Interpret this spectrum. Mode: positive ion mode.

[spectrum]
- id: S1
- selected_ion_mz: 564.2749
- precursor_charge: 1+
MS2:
    78.9323;5
    120.0810;10 [C8H10N+]
    304.1251;12 [C10H18N5O6+]
    407.2435;6 [C22H29N7O+•]
    493.2379;30 [C20H34N6NaO7+ loss of C3H5NO]
    564.2735;100 [C23H39N7NaO8+ precursor]
Interpretation: C23H39N7NaO8+; most likely C23H39N7O8 as [M+Na]+. No structure assigned. Another ion of the same compound would help confirm this. Confidence 0.84. Retention time: 0.5 min.

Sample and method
Species: Mus musculus
Acquired on: Q Exactive
Preparation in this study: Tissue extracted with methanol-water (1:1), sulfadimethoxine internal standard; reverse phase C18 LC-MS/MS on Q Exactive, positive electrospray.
Sample metadata: method: reverse phase C18, positive ESI, Q Exactive; extract: methanol-water (1:1); material: stomach
Project: ABX 3D Mouse Plates 1-16
Repository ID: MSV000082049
